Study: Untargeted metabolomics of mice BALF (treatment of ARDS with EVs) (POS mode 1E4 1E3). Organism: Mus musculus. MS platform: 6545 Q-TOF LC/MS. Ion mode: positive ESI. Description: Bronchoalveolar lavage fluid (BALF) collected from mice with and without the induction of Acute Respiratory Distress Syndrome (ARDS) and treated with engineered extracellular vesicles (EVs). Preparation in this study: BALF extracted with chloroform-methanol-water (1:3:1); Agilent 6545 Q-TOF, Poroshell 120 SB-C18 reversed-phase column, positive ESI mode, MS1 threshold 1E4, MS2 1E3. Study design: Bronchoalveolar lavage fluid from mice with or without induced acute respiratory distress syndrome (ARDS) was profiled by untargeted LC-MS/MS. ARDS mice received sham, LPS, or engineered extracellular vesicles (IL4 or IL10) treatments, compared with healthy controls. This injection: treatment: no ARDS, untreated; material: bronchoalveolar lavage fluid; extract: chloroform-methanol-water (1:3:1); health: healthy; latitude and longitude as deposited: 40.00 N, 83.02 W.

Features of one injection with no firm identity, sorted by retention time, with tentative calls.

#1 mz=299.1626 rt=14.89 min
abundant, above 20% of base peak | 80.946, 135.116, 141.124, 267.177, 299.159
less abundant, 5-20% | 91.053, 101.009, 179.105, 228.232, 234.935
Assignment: No confident match or formula.

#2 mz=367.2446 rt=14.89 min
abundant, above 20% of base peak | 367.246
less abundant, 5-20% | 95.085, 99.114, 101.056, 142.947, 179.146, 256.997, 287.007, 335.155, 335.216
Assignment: Unassigned.

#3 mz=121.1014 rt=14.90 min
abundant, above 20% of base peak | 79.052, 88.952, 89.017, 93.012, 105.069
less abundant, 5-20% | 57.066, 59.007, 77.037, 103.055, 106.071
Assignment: Ion formula probably C9H13+. This scan alone may not settle the call. Much of the strong signal is not assigned to this ion.

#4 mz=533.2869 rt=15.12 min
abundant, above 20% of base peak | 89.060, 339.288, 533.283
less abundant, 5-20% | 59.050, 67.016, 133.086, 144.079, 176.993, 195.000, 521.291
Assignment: No confident match or formula.

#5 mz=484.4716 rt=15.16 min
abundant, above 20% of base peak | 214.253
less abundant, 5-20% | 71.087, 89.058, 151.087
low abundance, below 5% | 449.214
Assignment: Ion formula probably C30H62NO3+. (p = 0.80).
Peak assignments: m/z 214.253 C14H32N+

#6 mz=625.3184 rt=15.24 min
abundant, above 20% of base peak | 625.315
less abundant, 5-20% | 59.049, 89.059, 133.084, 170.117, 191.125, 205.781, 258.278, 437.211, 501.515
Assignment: Unassigned.

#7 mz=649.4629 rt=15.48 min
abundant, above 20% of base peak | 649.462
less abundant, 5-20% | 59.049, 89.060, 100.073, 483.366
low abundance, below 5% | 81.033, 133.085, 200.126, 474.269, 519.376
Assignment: No confident match or formula.

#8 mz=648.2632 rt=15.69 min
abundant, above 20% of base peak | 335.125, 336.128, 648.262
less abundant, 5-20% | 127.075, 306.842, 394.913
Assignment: Formula candidates: C25H47NO16P+, score 0.08.

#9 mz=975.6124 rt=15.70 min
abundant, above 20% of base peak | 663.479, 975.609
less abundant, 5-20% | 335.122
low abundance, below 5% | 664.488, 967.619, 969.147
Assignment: Ion formula probably C56H88NaO12+. (p = 0.71).
Peak assignments: m/z 335.122 C19H20NaO4+ | m/z 975.609 precursor

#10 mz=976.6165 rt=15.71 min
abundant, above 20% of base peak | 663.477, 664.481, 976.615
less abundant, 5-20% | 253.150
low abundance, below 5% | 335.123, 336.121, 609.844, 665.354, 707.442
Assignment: Ion formula probably C56H88NaO12+. What was isolated is the M+1 isotope of that ion. (p = 0.68)

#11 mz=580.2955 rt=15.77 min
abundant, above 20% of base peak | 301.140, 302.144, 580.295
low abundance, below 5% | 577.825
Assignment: Formula candidates: C26H46NO13+, score 0.25.

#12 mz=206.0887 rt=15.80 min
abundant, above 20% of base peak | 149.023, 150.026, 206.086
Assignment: Ion formula probably C8H13N3NaO2+. (p = 0.57).
Peak assignments: m/z 150.026 C4H5N3NaO2+ loss of C4H8

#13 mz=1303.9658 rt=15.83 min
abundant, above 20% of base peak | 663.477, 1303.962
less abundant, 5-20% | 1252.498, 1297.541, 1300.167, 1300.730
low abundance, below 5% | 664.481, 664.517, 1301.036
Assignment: Ion formula probably C74H136NaO16+. Another ion of the same compound would help confirm this.

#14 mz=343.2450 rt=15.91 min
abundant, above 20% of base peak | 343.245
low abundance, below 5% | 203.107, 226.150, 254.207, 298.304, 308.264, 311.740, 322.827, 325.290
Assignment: The ion is C17H36NaO5+. Another ion of the same compound would help confirm this.

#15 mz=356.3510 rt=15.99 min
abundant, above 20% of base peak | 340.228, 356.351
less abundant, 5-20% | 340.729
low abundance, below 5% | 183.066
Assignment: Ion formula probably C22H46NO2+.
